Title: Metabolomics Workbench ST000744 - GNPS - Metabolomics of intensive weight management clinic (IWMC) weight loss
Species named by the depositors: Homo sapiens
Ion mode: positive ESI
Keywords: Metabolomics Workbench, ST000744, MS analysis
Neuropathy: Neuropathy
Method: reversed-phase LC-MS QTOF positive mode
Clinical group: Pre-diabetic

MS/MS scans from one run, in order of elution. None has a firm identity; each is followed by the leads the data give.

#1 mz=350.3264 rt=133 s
89.060 22
107.071 1
133.085 6
151.096 100 C6H15O4+
333.299 44 C19H41O4+ (loss of NH3)
350.327 38 C19H44NO4+ (precursor)
What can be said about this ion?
[M+NH4]+ of C19H40O4; a weak lead is 2-[2-(2-tridecoxyethoxy)ethoxy]ethanol, CCCCCCCCCCCCCOCCOCCOCCO or something close to it. Class: Organooxygen compounds. Estimated probability 0.51.
Candidates for C19H40O4 [M+NH4]+, with the chance of each: 2-[2-(2-tridecoxyethoxy)ethoxy]ethanol, CCCCCCCCCCCCCOCCOCCOCCO, p=0.51; none of these, p=0.49

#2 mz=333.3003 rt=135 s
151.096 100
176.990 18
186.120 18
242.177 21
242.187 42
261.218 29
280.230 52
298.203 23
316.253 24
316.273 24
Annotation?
Tentative composition C19H41O4+. This scan alone may not settle the call.

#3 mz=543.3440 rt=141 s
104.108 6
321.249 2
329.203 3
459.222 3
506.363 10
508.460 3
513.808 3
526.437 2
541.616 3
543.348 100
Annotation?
Small ions: 104.108 C5H14NO+. Often a marker: 104.108 (choline); isomers are possible. No formula scored well. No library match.

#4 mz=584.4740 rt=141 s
89.061 4 C4H9O2+
133.086 8 C6H13O3+
177.111 5 C8H17O4+
219.175 2 C15H23O+
220.179 2
327.200 2 C14H31O8+
371.230 37 C16H35O9+
526.378 12
567.444 9 C30H63O9+ (loss of NH3)
584.476 100 C30H66NO9+ (precursor)
What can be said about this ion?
[M+NH4]+ of C30H62O9; a weak lead is CCCCCCCCCCCCCCOCCOCCOCCOCCOCCOCCOCCOCCO or something close to it. Estimated probability 0.51.
Candidates for C30H62O9 [M+NH4]+, with the chance of each: CCCCCCCCCCCCCCOCCOCCOCCOCCOCCOCCOCCOCCO, p=0.39; CCCCCCCCCCCCC(C)OCCOCCOCCOCCOCCOCCOCCOCCO (in silico), p=0.05; none of these, p=0.56

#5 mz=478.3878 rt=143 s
88.113 50 C5H14N+
215.141 2
390.321 4
418.186 1
418.271 6
437.252 1
443.341 3
460.206 2
460.252 2
478.391 100 C29H52NO4+ (precursor)
Which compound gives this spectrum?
The ion is C29H52NO4+. This scan alone may not settle the call. Estimated probability 0.95.

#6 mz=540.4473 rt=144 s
89.061 5
133.086 11
177.112 6
221.139 2
239.148 2
283.177 2
327.202 48 C14H31O8+
505.426 3
523.423 14 C28H59O8+ (loss of NH3)
540.449 100 C28H62NO8+ (precursor)
Best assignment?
Likely formula C28H58O8 ([M+NH4]+, ion C28H62NO8+). Estimated probability 0.87.
Candidates for C28H58O8 [M+NH4]+, with the chance of each: CCCCCCCCCCCCCCOCCOCCOCCOCCOCCOCCOCCO, p=0.26; CCCCCCCCCCCCC(C)OCCOCCOCCOCCOCCOCCOCCO (in silico), p=0.06; none of these, p=0.68

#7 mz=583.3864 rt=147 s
163.112 2
184.073 1
203.143 3
219.174 100 C15H23O+
507.361 1
510.297 1
524.378 2
525.375 18
566.358 2
583.389 57 C33H51N4O5+ (precursor)
Identity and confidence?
Tentative composition C33H51N4O5+. Estimated probability 0.57.
Candidates for C33H47N3O5 [M+NH4]+, with the chance of each: CC(C)(C)c1cc(Cn2c(=O)[nH]c(=O)n(Cc3cc(C(C)(C)C)c(O)c(C(C)(C)C)c3)c2=O)cc(C(C)(C)C)c1O, p=0.46; none of these, p=0.54

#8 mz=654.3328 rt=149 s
337.024 3
393.088 4 C15H23O8P2+
469.119 3
525.182 13 C25H35O8P2+
581.244 35 C29H43O8P2+ (loss of C4H11N)
635.276 1
637.306 100 C33H51O8P2+ (loss of NH3)
654.333 16 C33H54NO8P2+ (precursor)
Best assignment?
[M+NH4]+ of C33H50O8P2; best candidate, uncertain: CC(C)(C)c1ccc(OP2(=O)OCC3(CO2)COP(=O)(Oc2ccc(C(C)(C)C)cc2C(C)(C)C)OC3)c(C(C)(C)C)c1. Estimated probability 0.63.
Candidates for C33H50O8P2 [M+NH4]+, with the chance of each: CC(C)(C)c1ccc(OP2(=O)OCC3(CO2)COP(=O)(Oc2ccc(C(C)(C)C)cc2C(C)(C)C)OC3)c(C(C)(C)C)c1, p=0.63; none of these, p=0.37

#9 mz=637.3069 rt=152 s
147.117 1
239.047 1
337.024 7
393.087 7 C15H23O8P2+
469.119 4 C21H27O8P2+
525.182 22 C25H35O8P2+
581.244 66 C29H43O8P2+ (loss of C4H8)
635.276 1
637.306 100 C33H51O8P2+ (precursor)
Which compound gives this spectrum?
Tentative composition C33H51O8P2+. Another ion of the same compound would help confirm this. Estimated probability 0.73.

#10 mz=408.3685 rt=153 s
89.060 14
133.085 15
149.023 29
151.096 4
167.034 4
177.111 6
195.123 100 C8H19O5+
391.286 16
391.343 72 C22H47O5+ (loss of NH3)
408.371 59 C22H50NO5+ (precursor)
Best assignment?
[M+NH4]+ of C22H46O5; a weak lead is 2-[2-[2-(2-tetradecoxyethoxy)ethoxy]ethoxy]ethanol, CCCCCCCCCCCCCCOCCOCCOCCOCCO or something close to it. Class: Organooxygen compounds. Estimated probability 0.62.
Candidates for C22H46O5 [M+NH4]+, with the chance of each: 2-[2-[2-(2-tetradecoxyethoxy)ethoxy]ethoxy]ethanol, CCCCCCCCCCCCCCOCCOCCOCCOCCO, p=0.62; none of these, p=0.38

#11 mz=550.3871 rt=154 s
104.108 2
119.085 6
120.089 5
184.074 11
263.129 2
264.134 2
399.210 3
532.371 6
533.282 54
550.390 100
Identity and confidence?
The ion is C28H57NO7P+.

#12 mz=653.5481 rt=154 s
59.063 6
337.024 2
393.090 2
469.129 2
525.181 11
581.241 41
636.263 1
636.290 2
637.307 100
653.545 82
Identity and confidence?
The ion is C38H73N2O6+. Another ion of the same compound would help confirm this. Much of the strong signal is not assigned to this ion.

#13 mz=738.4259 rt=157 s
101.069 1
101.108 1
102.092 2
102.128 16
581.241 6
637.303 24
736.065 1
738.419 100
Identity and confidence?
Small ions: 102.128 C6H16N+, 102.092 C5H12NO+. No formula scored well. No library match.

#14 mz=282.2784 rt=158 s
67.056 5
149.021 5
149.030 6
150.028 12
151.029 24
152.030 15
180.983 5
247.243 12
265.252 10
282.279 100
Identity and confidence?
Tentative composition C18H36NO+. This scan alone may not settle the call.

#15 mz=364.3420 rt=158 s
89.061 22
107.071 1
133.086 7
151.096 100 C6H15O4+
347.316 44 C20H43O4+ (loss of NH3)
364.344 46 C20H46NO4+ (precursor)
Which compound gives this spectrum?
[M+NH4]+ of C20H42O4; probably 2-[2-(2-tetradecoxyethoxy)ethoxy]ethanol, CCCCCCCCCCCCCCOCCOCCOCCO or a near isomer. Class: Organooxygen compounds. Estimated probability 0.72.
Candidates for C20H42O4 [M+NH4]+, with the chance of each: 2-[2-(2-tetradecoxyethoxy)ethoxy]ethanol, CCCCCCCCCCCCCCOCCOCCOCCO, p=0.72; none of these, p=0.28

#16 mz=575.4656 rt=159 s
205.087 7 C12H13O3+
279.158 8 C16H23O4+
280.165 10 C16H24O4+•
389.340 7 C26H45O2+
403.357 15 C27H47O2+
461.365 8 C29H49O4+
521.437 7 C36H57O2+ (loss of 3 H2O)
539.446 11 C36H59O3+ (loss of 2 H2O)
557.458 45 C36H61O4+ (loss of H2O)
575.468 100 C36H63O5+ (precursor)
Annotation?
Tentative composition C36H63O5+. Another ion of the same compound would help confirm this. Estimated probability 0.83.

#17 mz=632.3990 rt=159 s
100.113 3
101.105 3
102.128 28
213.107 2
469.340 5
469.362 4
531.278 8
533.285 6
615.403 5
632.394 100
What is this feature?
Small ions: 102.128 C6H16N+, 100.113 C6H14N+. No formula scored well. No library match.

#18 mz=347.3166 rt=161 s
59.063 10
89.060 40
98.987 18
151.097 100 C6H15O4+
287.195 14
298.267 17
329.956 10
330.022 11
330.080 10
347.317 42 C20H43O4+ (precursor)
Identity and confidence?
[M+H]+ of C20H42O4; a weak lead is 2-[2-(2-tetradecoxyethoxy)ethoxy]ethanol, CCCCCCCCCCCCCCOCCOCCOCCO or something close to it. This scan alone may not settle the call. Estimated probability 0.53.
Candidates for C20H42O4 [M+H]+, with the chance of each: 2-[2-(2-tetradecoxyethoxy)ethoxy]ethanol, CCCCCCCCCCCCCCOCCOCCOCCO, p=0.53; none of these, p=0.47

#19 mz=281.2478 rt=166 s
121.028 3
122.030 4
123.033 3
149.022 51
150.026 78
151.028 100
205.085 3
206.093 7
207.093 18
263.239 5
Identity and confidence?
Tentative composition C18H33O2+. May be an in-source fragment. Much of the strong signal is not assigned to this ion.

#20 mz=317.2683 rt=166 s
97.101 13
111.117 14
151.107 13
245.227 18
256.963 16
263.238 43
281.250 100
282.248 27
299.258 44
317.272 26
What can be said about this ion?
Likely formula C18H36O4 ([M+H]+, ion C18H37O4+).

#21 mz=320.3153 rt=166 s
63.045 2
71.085 2
89.060 24
107.071 89 C4H11O3+
115.074 2
260.964 4
285.183 3
303.163 5
303.291 100 C18H39O3+ (loss of NH3)
320.315 42 C18H42NO3+ (precursor)
Which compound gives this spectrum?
[M+NH4]+ of C18H38O3; a weak lead is 2-(2-tetradecoxyethoxy)ethanol, CCCCCCCCCCCCCCOCCOCCO or something close to it. Estimated probability 0.62.
Candidates for C18H38O3 [M+NH4]+, with the chance of each: 2-(2-tetradecoxyethoxy)ethanol, CCCCCCCCCCCCCCOCCOCCO, p=0.62; none of these, p=0.38

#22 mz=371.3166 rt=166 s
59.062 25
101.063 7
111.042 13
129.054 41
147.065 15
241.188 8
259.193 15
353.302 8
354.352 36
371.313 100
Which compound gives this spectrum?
The ion is C22H43O4+. This scan alone may not settle the call.

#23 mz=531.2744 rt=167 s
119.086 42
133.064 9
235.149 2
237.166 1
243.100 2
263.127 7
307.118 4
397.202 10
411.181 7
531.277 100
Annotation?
Tentative formulas, best first: C33H39O6+ (score 0.55, explains 86%); C25H43N2O8S+ (score 0.10, explains 92%). If C33H39O6+: fragments: 411.181 C24H27O6+, 397.202 C24H29O5+, 307.118 C16H19O6+, 263.127 C15H19O4+, 235.149 C18H19+, 133.064 C9H9O+, 119.086 C9H11+. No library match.

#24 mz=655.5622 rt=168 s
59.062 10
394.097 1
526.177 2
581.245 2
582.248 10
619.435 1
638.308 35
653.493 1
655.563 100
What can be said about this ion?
Tentative composition C38H75N2O6+. Another ion of the same compound would help confirm this.

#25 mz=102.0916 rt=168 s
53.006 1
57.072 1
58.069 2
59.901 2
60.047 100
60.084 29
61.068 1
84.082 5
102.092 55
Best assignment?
Tentative composition C5H12NO+.

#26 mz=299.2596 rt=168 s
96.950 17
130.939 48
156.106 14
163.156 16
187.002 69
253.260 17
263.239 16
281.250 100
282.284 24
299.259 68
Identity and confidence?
Tentative composition C18H35O3+. This scan alone may not settle the call.

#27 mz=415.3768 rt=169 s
107.086 23 C8H11+
119.085 100 C9H11+
135.082 11
295.206 19
301.135 19
348.313 12
355.108 12
380.346 15
380.376 15
397.370 34 C25H49O3+ (loss of H2O)
What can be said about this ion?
Tentative composition C25H51O4+. This scan alone may not settle the call. Estimated probability 0.82.

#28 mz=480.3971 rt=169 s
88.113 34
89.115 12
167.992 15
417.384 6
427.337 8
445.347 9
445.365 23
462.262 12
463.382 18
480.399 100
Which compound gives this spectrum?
Small ions: 88.113 C5H14N+. No formula scored well. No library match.

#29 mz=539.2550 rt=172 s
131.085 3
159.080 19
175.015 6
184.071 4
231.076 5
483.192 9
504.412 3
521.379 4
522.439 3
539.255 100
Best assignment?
Mass differences fit C4H8 to 483.192. Small ions: 131.085 C10H11+. No formula scored well. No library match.

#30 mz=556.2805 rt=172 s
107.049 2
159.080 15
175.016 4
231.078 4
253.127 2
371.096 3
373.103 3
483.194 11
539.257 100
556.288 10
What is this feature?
Tentative formulas, best first: C30H42N3O5S+ (score 0.08, explains 82%). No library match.

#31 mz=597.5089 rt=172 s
59.062 75
281.247 67 C18H33O2+
299.261 27
317.269 34 C18H37O4+
455.140 16
544.483 26 C36H64O3+•
561.484 17 C36H65O4+ (loss of 2 H2O)
562.488 63
579.500 100 C36H67O5+ (loss of H2O)
580.498 19
Which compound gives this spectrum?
Tentative composition C36H69O6+. Estimated probability 0.64.

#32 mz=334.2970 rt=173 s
97.103 7
155.143 6 C10H19O+
175.149 7 C13H19+
211.164 6
245.227 20 C18H29+ (loss of H11NO4)
263.236 30 C18H31O+ (loss of H9NO3)
281.247 100 C18H33O2+ (loss of 2 H2O + NH3)
299.259 37 C18H35O3+ (loss of H2O + NH3)
317.270 26 C18H37O4+ (loss of NH3)
334.295 23 C18H40NO4+ (precursor)
What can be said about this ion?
[M+NH4]+ of C18H36O4; a weak lead is 9,10-Dihydroxystearic acid, CCCCCCCCC(O)C(O)CCCCCCCC(=O)O or something close to it. Class: Fatty Acyls. Estimated probability 0.51.
Candidates for C18H36O4 [M+NH4]+, with the chance of each: 9,10-Dihydroxystearic acid, CCCCCCCCC(O)C(O)CCCCCCCC(=O)O, p=0.51; 9,18-dihydroxyoctadecanoic acid, O=C(O)CCCCCCCC(O)CCCCCCCCCO, p=0.11; 10,18-dihydroxyoctadecanoic acid, O=C(O)CCCCCCCCC(O)CCCCCCCCO, p=0.10; 11,18-dihydroxyoctadecanoic acid, O=C(O)CCCCCCCCCC(O)CCCCCCCO, p=0.07; none of these, p=0.21

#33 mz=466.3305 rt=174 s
239.144 5 C17H19O+
294.315 24 C20H40N+
312.327 10 C20H42NO+
392.292 5 C20H43NO4P+ (loss of C3H6O2)
403.357 10
413.341 6
431.349 14
448.320 10 C23H47NO5P+ (loss of H2O)
449.378 7
466.330 100 C23H49NO6P+ (precursor)
Annotation?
Likely the lipid LPE O-18:1 (C23H48NO6P, [M+H]+). Estimated probability 0.88.

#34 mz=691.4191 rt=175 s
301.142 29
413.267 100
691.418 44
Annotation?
Tentative composition C40H60NaO8+. This scan alone may not settle the call. Estimated probability 0.86.
